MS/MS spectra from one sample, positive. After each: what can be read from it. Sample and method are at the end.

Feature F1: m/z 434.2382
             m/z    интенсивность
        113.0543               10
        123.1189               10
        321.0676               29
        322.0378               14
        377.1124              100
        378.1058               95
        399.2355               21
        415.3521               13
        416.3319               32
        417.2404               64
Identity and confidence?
Ion formula probably C20H36NO9+. This scan alone may not settle the call. Observed at 4.3 min.

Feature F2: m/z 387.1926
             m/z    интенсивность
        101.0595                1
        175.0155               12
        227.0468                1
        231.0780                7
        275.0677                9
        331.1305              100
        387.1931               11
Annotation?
Neutral losses: C4H8 to 331.1305. Ranked ion formulas (unconfirmed): C19H32O6P+ (100% of fragment height); C24H28NaO3+ (100% of fragment height). If C19H32O6P+: fragment formulas: 331.1305 C15H24O6P+, 275.0677 C11H16O6P+, 231.0780 C10H16O4P+, 175.0155 C6H8O4P+. Observed at 4.3 min.

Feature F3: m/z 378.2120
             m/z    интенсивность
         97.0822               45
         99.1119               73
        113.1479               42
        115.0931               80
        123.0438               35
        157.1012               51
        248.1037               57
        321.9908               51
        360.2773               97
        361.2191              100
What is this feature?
By mass alone: 157.1012 C12H13+, 123.0438 C7H7O2+. Observed at 4.3 min.

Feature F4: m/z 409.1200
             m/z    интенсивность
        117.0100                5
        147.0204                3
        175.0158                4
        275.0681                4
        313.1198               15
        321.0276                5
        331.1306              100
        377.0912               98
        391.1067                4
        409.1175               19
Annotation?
Likely metal adduct ion. Estimated probability 0.80. Observed at 4.4 min.

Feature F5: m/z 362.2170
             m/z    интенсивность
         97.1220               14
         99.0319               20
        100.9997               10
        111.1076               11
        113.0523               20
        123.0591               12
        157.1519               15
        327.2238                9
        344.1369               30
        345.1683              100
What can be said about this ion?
The ion is C17H32NO7+. This scan alone may not settle the call. Some main peaks are unassigned, so the spectrum may be mixed. Observed at 4.5 min.

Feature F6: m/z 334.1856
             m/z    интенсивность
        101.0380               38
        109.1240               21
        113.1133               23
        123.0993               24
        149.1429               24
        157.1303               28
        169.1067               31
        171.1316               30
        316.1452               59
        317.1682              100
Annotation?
The ion is C15H28NO7+. This scan alone may not settle the call. Some main peaks are unassigned, so the spectrum may be mixed. Observed at 4.5 min.

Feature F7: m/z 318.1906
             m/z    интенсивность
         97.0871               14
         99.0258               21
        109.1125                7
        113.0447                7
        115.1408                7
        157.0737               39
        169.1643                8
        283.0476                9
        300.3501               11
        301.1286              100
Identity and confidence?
The ion is C15H28NO6+. This scan alone may not settle the call. Some main peaks are unassigned, so the spectrum may be mixed. Observed at 4.6 min.

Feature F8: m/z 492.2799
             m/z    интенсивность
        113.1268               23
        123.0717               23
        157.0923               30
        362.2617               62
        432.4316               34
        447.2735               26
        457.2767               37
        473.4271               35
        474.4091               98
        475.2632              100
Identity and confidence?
The ion is C23H42NO10+. This scan alone may not settle the call. Some main peaks are unassigned, so the spectrum may be mixed. Observed at 4.7 min.

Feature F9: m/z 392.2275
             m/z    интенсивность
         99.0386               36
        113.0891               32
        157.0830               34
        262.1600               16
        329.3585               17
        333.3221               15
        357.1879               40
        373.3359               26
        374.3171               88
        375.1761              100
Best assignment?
Ion formula probably C18H34NO8+. This scan alone may not settle the call. Observed at 4.8 min.

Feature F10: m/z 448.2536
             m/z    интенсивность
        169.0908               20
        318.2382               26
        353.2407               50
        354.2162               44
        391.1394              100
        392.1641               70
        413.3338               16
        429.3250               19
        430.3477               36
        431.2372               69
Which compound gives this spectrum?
No confident match or formula. Observed at 4.9 min.

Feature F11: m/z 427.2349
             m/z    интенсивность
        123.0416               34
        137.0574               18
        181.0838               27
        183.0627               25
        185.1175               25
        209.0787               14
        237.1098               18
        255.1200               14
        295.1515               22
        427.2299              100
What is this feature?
No confident match or formula. Observed at 5.0 min.

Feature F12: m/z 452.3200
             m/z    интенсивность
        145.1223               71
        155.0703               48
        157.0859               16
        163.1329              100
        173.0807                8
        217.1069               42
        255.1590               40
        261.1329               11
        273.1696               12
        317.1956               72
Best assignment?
Likely Bis[2-(2-butoxyethoxy)ethyl] hexandioate, CCCCOCCOCCOC(=O)CCCCC(=O)OCCOCCOCCCC (C22H42O8, [M+NH4]+). Estimated probability 0.72. Observed at 5.0 min.
Fragment ions: 145.1223 C8H17O2+ | 155.0703 C8H11O3+ | 157.0859 C8H13O3+ | 163.1329 C8H19O3+ | 173.0807 C8H13O4+ | 217.1069 C10H17O5+
Ranked candidates for C22H42O8 [M+NH4]+: Bis[2-(2-butoxyethoxy)ethyl] hexandioate, CCCCOCCOCCOC(=O)CCCCC(=O)OCCOCCOCCCC (0.72) | bis[2-[2-(2-methylpropoxy)ethoxy]ethyl] hexanedioate, CC(C)COCCOCCOC(=O)CCCCC(=O)OCCOCCOCC(C)C (0.07) | bis[2-(2-butoxyethoxy)ethyl] 3-methylpentanedioate, CCCCOCCOCCOC(=O)CC(C)CC(=O)OCCOCCOCCCC (0.03) | something else (0.18)

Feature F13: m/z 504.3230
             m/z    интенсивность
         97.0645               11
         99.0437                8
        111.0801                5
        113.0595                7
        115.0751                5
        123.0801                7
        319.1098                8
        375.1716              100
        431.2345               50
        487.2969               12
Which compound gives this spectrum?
Ion formula probably C29H47NO4P+. Estimated probability 0.59. Observed at 5.0 min.
Fragment ions: 97.0645 C6H9O+ | 111.0801 C7H11O+ | 123.0801 C8H11O+ | 319.1098 C17H20O4P+ | 375.1716 C21H28O4P+ | 431.2345 C25H36O4P+ (loss of C4H11N) | 487.2969 C29H44O4P+ (loss of NH3)
Ranked candidates for C29H43O4P [M+NH4]+: CC(C)(C)c1cc2c(c(C(C)(C)C)c1)OP(=O)(O)Oc1c(cc(C(C)(C)C)cc1C(C)(C)C)C2 (0.47) | something else (0.53)

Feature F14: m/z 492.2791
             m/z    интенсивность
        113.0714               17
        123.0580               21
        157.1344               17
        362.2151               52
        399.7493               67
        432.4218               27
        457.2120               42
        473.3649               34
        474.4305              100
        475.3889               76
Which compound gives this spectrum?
The ion is C23H42NO10+. This scan alone may not settle the call. Observed at 5.1 min.

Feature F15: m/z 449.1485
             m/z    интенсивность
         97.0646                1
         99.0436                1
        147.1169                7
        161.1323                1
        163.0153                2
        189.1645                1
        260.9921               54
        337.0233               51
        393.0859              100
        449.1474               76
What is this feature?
Neutral losses: C4H8 to 393.0859. By mass alone: 147.1169 C11H15+. Observed at 5.1 min.

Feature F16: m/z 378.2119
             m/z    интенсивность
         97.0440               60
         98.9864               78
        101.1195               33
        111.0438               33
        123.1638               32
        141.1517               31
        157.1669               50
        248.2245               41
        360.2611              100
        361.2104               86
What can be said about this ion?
By mass alone: 111.0438 C6H7O2+. Observed at 5.2 min.

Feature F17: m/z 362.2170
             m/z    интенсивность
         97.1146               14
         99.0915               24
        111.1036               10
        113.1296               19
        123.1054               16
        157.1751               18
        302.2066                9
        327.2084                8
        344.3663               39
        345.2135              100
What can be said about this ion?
The ion is C17H32NO7+. This scan alone may not settle the call. Observed at 5.2 min.

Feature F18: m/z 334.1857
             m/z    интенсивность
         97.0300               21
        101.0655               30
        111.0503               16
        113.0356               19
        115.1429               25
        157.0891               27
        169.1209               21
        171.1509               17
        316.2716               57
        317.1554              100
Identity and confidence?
The ion is C15H28NO7+. This scan alone may not settle the call. Observed at 5.2 min.

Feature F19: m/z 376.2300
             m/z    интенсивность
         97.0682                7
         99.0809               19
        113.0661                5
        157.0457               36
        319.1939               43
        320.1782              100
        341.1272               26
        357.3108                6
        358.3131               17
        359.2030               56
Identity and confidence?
Neutral losses: NH3 to 359.2030. By mass alone: 99.0809 C6H11O+. Observed at 5.2 min.

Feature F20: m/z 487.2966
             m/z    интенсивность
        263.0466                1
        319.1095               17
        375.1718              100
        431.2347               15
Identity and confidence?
Tentatively CC(C)(C)c1cc2c(c(C(C)(C)C)c1)OP(=O)(O)Oc1c(cc(C(C)(C)C)cc1C(C)(C)C)C2 (C29H43O4P, [M+H]+). Estimated probability 0.54. Observed at 5.2 min.
Fragment ions: 319.1095 C17H20O4P+ | 375.1718 C21H28O4P+ | 431.2347 C25H36O4P+ (loss of C4H8)
Ranked candidates for C29H43O4P [M+H]+: CC(C)(C)c1cc2c(c(C(C)(C)C)c1)OP(=O)(O)Oc1c(cc(C(C)(C)C)cc1C(C)(C)C)C2 (0.54) | CC(C)(C)c1ccc2c(C(C)(C)C)c1Cc1c(C(C)(C)C)ccc(c1C(C)(C)C)OP(=O)(O)O2 (0.04) | COP1(=O)Oc2c(cc(C(C)(C)C)cc2C(C)(C)C)-c2cc(C(C)(C)C)cc(C(C)(C)C)c2O1 (0.04) | CC(C)(C)c1cc2c(c(C(C)(C)C)c1)Cc1c(cc(C(C)(C)C)cc1C(C)(C)C)OP(=O)(O)O2 (0.04) | something else (0.34)

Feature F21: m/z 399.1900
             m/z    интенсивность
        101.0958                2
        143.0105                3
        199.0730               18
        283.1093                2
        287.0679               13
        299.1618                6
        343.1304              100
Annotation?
Ion formula probably C22H27N2O5+. This scan alone may not settle the call. Observed at 5.4 min.

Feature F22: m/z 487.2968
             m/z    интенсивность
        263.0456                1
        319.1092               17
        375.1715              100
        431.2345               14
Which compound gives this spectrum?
Tentatively CC(C)(C)c1cc2c(c(C(C)(C)C)c1)OP(=O)(O)Oc1c(cc(C(C)(C)C)cc1C(C)(C)C)C2 (C29H43O4P, [M+H]+). Class: Organic phosphoric acids and derivatives. Estimated probability 0.54. Observed at 5.5 min.
Fragment ions: 319.1092 C17H20O4P+ | 375.1715 C21H28O4P+ | 431.2345 C25H36O4P+ (loss of C4H8)
Ranked candidates for C29H43O4P [M+H]+: CC(C)(C)c1cc2c(c(C(C)(C)C)c1)OP(=O)(O)Oc1c(cc(C(C)(C)C)cc1C(C)(C)C)C2 (0.54) | CC(C)(C)c1ccc2c(C(C)(C)C)c1Cc1c(C(C)(C)C)ccc(c1C(C)(C)C)OP(=O)(O)O2 (0.04) | COP1(=O)Oc2c(cc(C(C)(C)C)cc2C(C)(C)C)-c2cc(C(C)(C)C)cc(C(C)(C)C)c2O1 (0.04) | CC(C)(C)c1cc2c(c(C(C)(C)C)c1)Cc1c(cc(C(C)(C)C)cc1C(C)(C)C)OP(=O)(O)O2 (0.04) | something else (0.34)

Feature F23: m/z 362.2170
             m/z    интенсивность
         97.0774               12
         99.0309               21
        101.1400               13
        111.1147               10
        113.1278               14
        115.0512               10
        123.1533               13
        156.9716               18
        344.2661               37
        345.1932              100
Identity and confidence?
The ion is C17H32NO7+. This scan alone may not settle the call. Observed at 5.9 min.

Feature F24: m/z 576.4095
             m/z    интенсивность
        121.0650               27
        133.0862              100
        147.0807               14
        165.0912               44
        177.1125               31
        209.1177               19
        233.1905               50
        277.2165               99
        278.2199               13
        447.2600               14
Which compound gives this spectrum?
Tentatively Anapoe-X-114, CC(C)(C)CC(C)(C)c1ccc(OCCOCCOCCOCCOCCOCCOCCOCCO)cc1 (C30H54O9, [M+NH4]+). Estimated probability 0.61. Observed at 5.9 min.
Fragment ions: 121.0650 C8H9O+ | 133.0862 C6H13O3+ | 147.0807 C10H11O+ | 165.0912 C10H13O2+ | 177.1125 C8H17O4+ | 209.1177 C12H17O3+ | 233.1905 C16H25O+ | 277.2165 C18H29O2+ | 447.2600 C22H39O9+
Ranked candidates for C30H54O9 [M+NH4]+: Anapoe-X-114, CC(C)(C)CC(C)(C)c1ccc(OCCOCCOCCOCCOCCOCCOCCOCCO)cc1 (0.61) | something else (0.39)

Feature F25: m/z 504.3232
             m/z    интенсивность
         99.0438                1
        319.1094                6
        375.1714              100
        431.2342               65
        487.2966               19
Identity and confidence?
Ion formula probably C29H47NO4P+. Estimated probability 0.59. Observed at 5.9 min.
Fragment ions: 319.1094 C17H20O4P+ | 375.1714 C21H28O4P+ | 431.2342 C25H36O4P+ (loss of C4H11N) | 487.2966 C29H44O4P+ (loss of NH3)
Ranked candidates for C29H43O4P [M+NH4]+: CC(C)(C)c1cc2c(c(C(C)(C)C)c1)OP(=O)(O)Oc1c(cc(C(C)(C)C)cc1C(C)(C)C)C2 (0.47) | something else (0.53)

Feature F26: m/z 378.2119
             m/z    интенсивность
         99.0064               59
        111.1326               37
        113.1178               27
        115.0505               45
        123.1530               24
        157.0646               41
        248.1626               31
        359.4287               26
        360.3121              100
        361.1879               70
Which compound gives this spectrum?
By mass alone: 115.0505 C4H7N2O2+. Observed at 5.9 min.

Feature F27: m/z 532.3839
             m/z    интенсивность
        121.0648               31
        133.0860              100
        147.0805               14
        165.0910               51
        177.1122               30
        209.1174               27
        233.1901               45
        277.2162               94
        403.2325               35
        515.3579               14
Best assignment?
Likely CC(C)(C)CC(C)(C)c1ccc(OCCOCCOCCOCCOCCOCCOCCO)cc1 (C28H50O8, [M+NH4]+). Estimated probability 0.73. Observed at 6.0 min.
Fragment ions: 121.0648 C8H9O+ | 147.0805 C10H11O+ | 165.0910 C10H13O2+ | 209.1174 C12H17O3+ | 233.1901 C16H25O+ | 277.2162 C18H29O2+ | 403.2325 C20H35O8+ | 515.3579 C28H51O8+ (loss of NH3)
Ranked candidates for C28H50O8 [M+NH4]+: CC(C)(C)CC(C)(C)c1ccc(OCCOCCOCCOCCOCCOCCOCCO)cc1 (0.73) | something else (0.27)

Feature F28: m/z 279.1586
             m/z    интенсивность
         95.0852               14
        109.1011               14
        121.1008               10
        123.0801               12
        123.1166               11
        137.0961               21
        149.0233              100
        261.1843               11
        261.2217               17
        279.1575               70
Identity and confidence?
Likely formula C16H22O4 ([M+H]+, ion C16H23O4+). Class: Benzene and substituted derivatives. Estimated probability 1.00. Observed at 6.0 min.
Fragment ions: 95.0852 C7H11+ | 109.1011 C8H13+ | 121.1008 C9H13+ | 123.0801 C8H11O+ | 123.1166 C9H15+ | 137.0961 C9H13O+ | 149.0233 C8H5O3+ | 279.1575 C16H23O4+ precursor
Ranked candidates for C16H22O4 [M+H]+: Dibutyl phthalate, CCCCOC(=O)c1ccccc1C(=O)OCCCC (0.30) | Diisobutyl phthalate, CC(C)COC(=O)c1ccccc1C(=O)OCC(C)C (0.06) | MEHP, CCCCC(CC)COC(=O)c1ccccc1C(=O)O (0.06) | Octyl hydrogen phthalate, CCCCCCCCOC(=O)c1ccccc1C(=O)O (0.04) | something else (0.54)

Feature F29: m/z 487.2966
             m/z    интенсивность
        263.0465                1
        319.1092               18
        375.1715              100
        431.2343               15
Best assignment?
Tentatively CC(C)(C)c1cc2c(c(C(C)(C)C)c1)OP(=O)(O)Oc1c(cc(C(C)(C)C)cc1C(C)(C)C)C2 (C29H43O4P, [M+H]+). Estimated probability 0.54. Observed at 6.1 min.
Fragment ions: 319.1092 C17H20O4P+ | 375.1715 C21H28O4P+ | 431.2343 C25H36O4P+ (loss of C4H8)
Ranked candidates for C29H43O4P [M+H]+: CC(C)(C)c1cc2c(c(C(C)(C)C)c1)OP(=O)(O)Oc1c(cc(C(C)(C)C)cc1C(C)(C)C)C2 (0.54) | CC(C)(C)c1ccc2c(C(C)(C)C)c1Cc1c(C(C)(C)C)ccc(c1C(C)(C)C)OP(=O)(O)O2 (0.04) | COP1(=O)Oc2c(cc(C(C)(C)C)cc2C(C)(C)C)-c2cc(C(C)(C)C)cc(C(C)(C)C)c2O1 (0.04) | CC(C)(C)c1cc2c(c(C(C)(C)C)c1)Cc1c(cc(C(C)(C)C)cc1C(C)(C)C)OP(=O)(O)O2 (0.04) | something else (0.34)

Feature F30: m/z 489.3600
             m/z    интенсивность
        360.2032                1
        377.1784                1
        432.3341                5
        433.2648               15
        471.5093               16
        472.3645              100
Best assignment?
Ion formula probably C26H50NO7+. The selected precursor is its M+1 isotope peak. Observed at 6.2 min.

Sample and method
Acquired on: LTQ Velos ETD
Run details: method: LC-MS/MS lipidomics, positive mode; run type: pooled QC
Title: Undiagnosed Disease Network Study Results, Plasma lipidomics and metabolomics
